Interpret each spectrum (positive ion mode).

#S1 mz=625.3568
223.1969 (15),
274.9260 (5),
286.1156 (85) (C13H17N3NaO3+),
341.1914 (5),
625.3576 (100) (precursor)
Result: Tentative composition C32H50N4NaO7+. This ion alone may not settle the call. RT 5.2 min.

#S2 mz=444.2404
74.0970 (100) (C4H12N+),
136.1600 (5),
217.0729 (5),
303.3123 (6),
418.7775 (5)
Result: Tentative composition C26H35KN3O+. This ion alone may not settle the call. RT 5.2 min.

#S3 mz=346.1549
91.0545 (9) (C7H7+),
120.0806 (19) (C8H10N+),
130.0650 (39) (C9H8N+),
143.0730 (12) (C10H9N+•),
144.0806 (90) (C10H10N+),
146.0600 (7) (C9H8NO+),
154.0650 (23) (C11H8N+ (loss of C10H12N2O2)),
156.0811 (10) (C11H10N+ (loss of C10H10N2O2)),
171.0914 (18) (C11H11N2+ (loss of C10H9NO2)),
182.0599 (100) (C12H8NO+ (loss of C9H12N2O)),
199.0866 (13) (C12H11N2O+ (loss of C9H9NO)),
286.9956 (5),
301.1323 (11),
346.1544 (26) (precursor)
Result: [M+H]+ of C21H19N3O2; a weak lead is O=C1NC(Cc2ccccc2)C(=O)N2Cc3[nH]c4ccccc4c3CC12 or something close to it. RT 3.7 min.
Candidates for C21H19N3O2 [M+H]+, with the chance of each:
O=C1NC(Cc2ccccc2)C(=O)N2Cc3[nH]c4ccccc4c3CC12 62%
OC1=NC(Cc2cc3ccccc3cn2)C(O)=NC1Cc1ccccc1 (in silico) 3%
other 35%

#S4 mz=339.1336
85.9309 (5),
118.0651 (11) (C8H8N+),
132.0442 (17) (C8H6NO+),
134.0597 (7) (C8H8NO+),
146.0589 (11),
160.0761 (32) (C10H10NO+ (loss of C9H9NO3)),
170.0591 (24),
172.0751 (17) (C11H10NO+ (loss of C8H9NO3)),
188.0704 (100) (C11H10NO2+ (loss of C8H9NO2)),
239.8708 (6),
245.0184 (6),
257.7246 (5),
303.3203 (6),
314.9726 (6)
Result: C19H19N2O4+; most likely C19H18N2O4 as [M+H]+. No structure assigned. RT 2.8 min.

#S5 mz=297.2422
57.0704 (42) (C4H9+),
67.0548 (34) (C5H7+),
69.0704 (27) (C5H9+),
73.0473 (22),
81.0703 (44) (C6H9+),
91.0577 (27),
93.0699 (14) (C7H9+),
95.0859 (32) (C7H11+),
107.0856 (14) (C8H11+ (loss of C10H22O3)),
109.1016 (24) (C8H13+ (loss of C10H20O3)),
121.1011 (15) (C9H13+ (loss of C9H20O3)),
127.1120 (14) (C8H15O+ (loss of C10H18O2)),
133.0647 (66) (C9H9O+ (loss of C9H24O2)),
220.7579 (21),
225.0419 (17),
266.9978 (39),
281.0515 (22),
283.0301 (100)
Result: Ion formula C18H33O3+; adduct and structure open. RT 4.5 min.

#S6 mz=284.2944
55.0549 (14) (C4H7+),
57.0704 (11) (C4H9+),
69.0705 (24) (C5H9+),
70.0659 (16) (C4H8N+),
71.0862 (13) (C5H11+),
79.1045 (5),
83.0859 (16) (C6H11+),
84.0812 (22) (C5H10N+),
87.0660 (5),
90.9741 (5),
97.1019 (9) (C7H13+ (loss of C11H25NO)),
97.9146 (5),
134.1694 (5),
191.7739 (5),
266.2834 (8) (C18H36N+ (loss of H2O)),
269.9801 (9),
284.2946 (100) (precursor)
Result: C18H38NO+; most likely C18H37NO as [M+H]+. No structure assigned. RT 5.0 min.
Candidates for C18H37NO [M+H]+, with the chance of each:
N-octadecylidenehydroxylamine, CCCCCCCCCCCCCCCCCC=NO 18%
other 82%

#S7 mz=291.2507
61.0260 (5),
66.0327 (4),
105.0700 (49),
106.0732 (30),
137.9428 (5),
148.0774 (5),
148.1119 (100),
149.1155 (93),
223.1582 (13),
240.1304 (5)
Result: Not annotated. RT 3.8 min.

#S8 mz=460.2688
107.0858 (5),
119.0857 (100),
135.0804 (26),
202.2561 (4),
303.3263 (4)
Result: Formula candidates: C26H38NO6+ (81% of fragment height). Assuming C26H38NO6+: fragments: 135.0804 C9H11O+, 119.0857 C9H11+, 107.0858 C8H11+. RT 5.0 min.

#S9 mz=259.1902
57.0341 (93) (C3H5O+),
57.0704 (6) (C4H9+),
69.0701 (7) (C5H9+ (loss of C9H18O4)),
74.0970 (100),
75.0445 (24) (C3H7O2+ (loss of C11H20O2)),
106.9868 (4),
131.0703 (62) (C6H11O3+ (loss of C8H16O)),
148.0392 (5),
211.1769 (4),
223.1591 (10)
Result: C14H27O4+; most likely C14H26O4 as [M+H]+. No structure assigned. RT 4.0 min.

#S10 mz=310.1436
85.0408 (5),
93.0698 (6) (C7H9+),
101.8543 (4),
121.0648 (100) (C8H9O+ (loss of C11H11NO2)),
122.9662 (5),
128.9982 (4),
223.1628 (11),
277.1085 (21),
292.1331 (54) (C19H18NO2+ (loss of H2O)),
310.1453 (9) (precursor)
Result: C19H20NO3+; most likely C19H19NO3 as [M+H]+. No structure assigned. RT 3.5 min.

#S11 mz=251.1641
57.0705 (100) (C4H9+ (loss of C11H14O3)),
79.0547 (6) (C6H7+ (loss of C9H16O3)),
95.0857 (7) (C7H11+ (loss of C8H12O3)),
129.9802 (5),
139.0387 (16) (C7H7O3+ (loss of C8H16)),
177.0913 (5) (C11H13O2+ (loss of C4H10O)),
189.1189 (5),
195.1015 (84) (C11H15O3+ (loss of C4H8)),
223.1710 (9),
251.1639 (58) (precursor)
Result: [M+H]+ of C15H22O3; best candidate, uncertain: 3,5-Di-Tert-Butyl-4-Hydroxybenzoic Acid, CC(C)(C)c1cc(C(=O)O)cc(C(C)(C)C)c1O. Likely class: Benzene and substituted derivatives. RT 5.0 min.
Candidates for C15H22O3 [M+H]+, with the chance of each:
3,5-Di-Tert-Butyl-4-Hydroxybenzoic Acid, CC(C)(C)c1cc(C(=O)O)cc(C(C)(C)C)c1O 70%
other 30%

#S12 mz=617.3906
98.0604 (10) (C5H8NO+),
98.0874 (5),
116.0707 (14) (C5H10NO2+),
136.0756 (100) (C8H10NO+),
223.1748 (7),
223.1969 (10),
264.1341 (10) (C13H18N3O3+)
Result: Tentative composition C33H53N4O7+. RT 5.3 min.

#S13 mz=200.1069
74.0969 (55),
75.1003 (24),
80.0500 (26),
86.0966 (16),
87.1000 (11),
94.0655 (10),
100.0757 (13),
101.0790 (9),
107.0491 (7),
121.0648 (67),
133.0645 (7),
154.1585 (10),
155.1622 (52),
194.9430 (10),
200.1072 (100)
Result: Ion formula C13H14NO+; adduct and structure open. RT 2.7 min.

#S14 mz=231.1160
55.0549 (15) (C4H7+ (loss of C6H12N2O2S)),
72.0449 (2),
83.0496 (100) (C5H7O+ (loss of C5H12N2OS)),
100.0761 (1),
102.0375 (1),
112.0759 (7) (C6H10NO+ (loss of C4H9NOS)),
114.0373 (3),
132.0479 (5) (C5H10NOS+ (loss of C5H9NO)),
149.0743 (4) (C5H13N2OS+ (loss of C5H6O)),
154.0861 (36) (C8H12NO2+ (loss of C2H7NS)),
223.1855 (1),
231.1165 (2) (precursor)
Result: C10H19N2O2S+; most likely C10H18N2O2S as [M+H]+. No structure assigned. Likely class: Carboxylic acids and derivatives. RT 2.9 min.

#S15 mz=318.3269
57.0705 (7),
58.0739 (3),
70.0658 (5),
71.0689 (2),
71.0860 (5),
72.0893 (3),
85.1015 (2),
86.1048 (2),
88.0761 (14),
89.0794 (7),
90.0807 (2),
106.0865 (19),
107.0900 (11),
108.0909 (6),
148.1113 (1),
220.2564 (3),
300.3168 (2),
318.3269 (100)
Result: Small ions: 106.0865 C4H12NO2+, 88.0761 C4H10NO+, 85.1015 C6H13+, 71.0860 C5H11+. RT 4.5 min.

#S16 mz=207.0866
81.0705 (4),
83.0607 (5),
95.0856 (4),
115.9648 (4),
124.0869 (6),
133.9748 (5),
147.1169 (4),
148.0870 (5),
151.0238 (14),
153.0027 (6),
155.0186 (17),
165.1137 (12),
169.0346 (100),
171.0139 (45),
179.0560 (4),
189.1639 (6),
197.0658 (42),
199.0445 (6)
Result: Losses from the precursor: C4H8 to 151.0238. Small ions: 148.0870 C8H10N3+, 124.0869 C6H10N3+. RT 4.6 min.

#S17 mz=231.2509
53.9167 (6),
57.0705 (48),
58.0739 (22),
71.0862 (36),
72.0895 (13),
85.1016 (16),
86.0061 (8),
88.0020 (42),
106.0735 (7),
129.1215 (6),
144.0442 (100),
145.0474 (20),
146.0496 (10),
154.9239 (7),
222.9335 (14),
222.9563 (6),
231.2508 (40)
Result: Ion formula C14H32NO+; adduct and structure open. What was isolated is the M+1 isotope of that ion. RT 4.1 min.

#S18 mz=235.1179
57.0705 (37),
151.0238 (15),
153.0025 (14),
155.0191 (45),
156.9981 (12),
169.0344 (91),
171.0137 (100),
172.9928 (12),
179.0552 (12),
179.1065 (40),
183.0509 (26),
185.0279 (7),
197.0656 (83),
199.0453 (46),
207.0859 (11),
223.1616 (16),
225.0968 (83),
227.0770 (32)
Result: Losses from the precursor: C2H4 to 207.0859, C4H8 to 179.0552. RT 3.8 min.

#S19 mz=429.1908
68.0000 (3),
69.0341 (4) (C4H5O+),
81.0341 (5) (C5H5O+),
105.0706 (4),
111.0438 (3),
119.0855 (36) (C9H11+),
133.0648 (100) (C9H9O+),
144.8552 (3),
223.1716 (4),
276.3312 (3),
278.7134 (3),
324.8533 (3),
341.1621 (3),
387.2331 (7)
Result: Tentative composition C24H29O7+. RT 4.4 min.

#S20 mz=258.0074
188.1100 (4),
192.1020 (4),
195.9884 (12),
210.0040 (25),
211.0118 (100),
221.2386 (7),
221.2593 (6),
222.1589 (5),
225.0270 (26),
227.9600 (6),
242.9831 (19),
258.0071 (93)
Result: Likely metal adduct ion. RT 3.6 min.

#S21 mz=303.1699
95.0494 (6) (C6H7O+),
122.0843 (15) (C7H10N2+•),
130.0649 (6) (C9H8N+ (loss of C8H15NO3)),
131.0685 (7),
176.0948 (10) (C10H12N2O+•),
213.1394 (23) (C14H17N2+ (loss of C3H6O3)),
223.1647 (12),
223.1864 (6),
224.0107 (5),
225.1381 (36) (C15H17N2+ (loss of C2H6O3)),
239.1528 (12),
244.7658 (7),
267.1480 (42),
285.1603 (29) (C17H21N2O2+ (loss of H2O)),
303.1701 (100) (precursor)
Result: C17H23N2O3+; most likely C17H22N2O3 as [M+H]+. No structure assigned. RT 2.8 min.

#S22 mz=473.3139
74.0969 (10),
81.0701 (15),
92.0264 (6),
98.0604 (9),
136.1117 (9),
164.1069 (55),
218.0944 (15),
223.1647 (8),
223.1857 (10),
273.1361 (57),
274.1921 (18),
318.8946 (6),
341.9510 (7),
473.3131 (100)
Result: Small ions: 164.1069 C10H14NO+, 136.1117 C9H14N+, 98.0604 C5H8NO+, 81.0701 C6H9+, 74.0969 C4H12N+. RT 4.5 min.

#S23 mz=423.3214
83.0493 (6) (C5H7O+),
98.0603 (22) (C5H8NO+),
164.1064 (28) (C10H14NO+),
168.1014 (10) (C9H14NO2+),
223.1429 (39),
223.1652 (11) (C9H23N2O4+),
224.2017 (35) (C14H26NO+ (loss of C10H17NO3)),
236.2221 (6),
245.8681 (6),
405.3135 (7),
423.3217 (100) (precursor)
Result: Ion formula C24H43N2O4+; adduct and structure open. RT 4.3 min.

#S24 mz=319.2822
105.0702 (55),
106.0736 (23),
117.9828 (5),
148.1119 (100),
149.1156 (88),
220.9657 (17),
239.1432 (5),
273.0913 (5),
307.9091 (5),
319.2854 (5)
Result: Ion formula C21H36NO+; adduct and structure open. What was isolated is the M+1 isotope of that ion. RT 4.4 min.

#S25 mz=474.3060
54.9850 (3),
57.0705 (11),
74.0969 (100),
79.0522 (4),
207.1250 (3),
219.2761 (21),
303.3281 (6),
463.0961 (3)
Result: Small ions: 74.0969 C4H12N+. Formula candidates: C24H44NO8+ (43% of fragment height). RT 4.7 min.

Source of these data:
Species: Pseudomonas donghuensis
Instrument: Q Exactive HF
Strain: SVBP6
Project: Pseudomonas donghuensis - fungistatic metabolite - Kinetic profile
Keywords: Natural compounds, rhizobacteria, Membrane protein
Accession: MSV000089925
